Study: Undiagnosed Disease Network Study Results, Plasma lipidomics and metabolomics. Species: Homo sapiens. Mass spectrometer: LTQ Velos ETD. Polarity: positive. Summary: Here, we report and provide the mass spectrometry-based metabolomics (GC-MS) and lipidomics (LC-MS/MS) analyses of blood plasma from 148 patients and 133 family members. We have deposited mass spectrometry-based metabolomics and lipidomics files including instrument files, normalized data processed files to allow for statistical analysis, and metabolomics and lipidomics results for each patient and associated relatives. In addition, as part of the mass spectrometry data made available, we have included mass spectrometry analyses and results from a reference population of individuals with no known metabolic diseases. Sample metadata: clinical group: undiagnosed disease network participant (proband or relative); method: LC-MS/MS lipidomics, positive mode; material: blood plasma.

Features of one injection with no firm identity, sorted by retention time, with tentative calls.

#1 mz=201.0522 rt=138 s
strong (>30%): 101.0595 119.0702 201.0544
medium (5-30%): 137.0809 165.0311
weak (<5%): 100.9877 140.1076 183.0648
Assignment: Tentative formulas, best first: C5H14O6P+ (score 0.40, explains 81%). By mass alone: 137.0809 C5H13O4+, 119.0702 C5H11O3+, 101.0595 C5H9O2+.

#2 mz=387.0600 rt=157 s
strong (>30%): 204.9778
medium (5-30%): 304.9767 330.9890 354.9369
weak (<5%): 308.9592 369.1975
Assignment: Likely inorganic or metal-containing ion.

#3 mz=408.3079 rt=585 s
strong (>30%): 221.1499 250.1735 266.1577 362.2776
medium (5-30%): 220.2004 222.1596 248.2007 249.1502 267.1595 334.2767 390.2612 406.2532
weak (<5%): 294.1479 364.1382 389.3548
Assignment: Ion formula probably C22H43NNaO4+. Another ion of the same compound would help confirm this. Much of the strong signal is not assigned to this ion.

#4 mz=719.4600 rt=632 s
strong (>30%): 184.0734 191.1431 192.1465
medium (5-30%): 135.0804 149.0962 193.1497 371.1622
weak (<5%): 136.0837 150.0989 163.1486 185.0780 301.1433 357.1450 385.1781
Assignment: By mass alone: 149.0962 C10H13O+, 135.0804 C9H11O+.
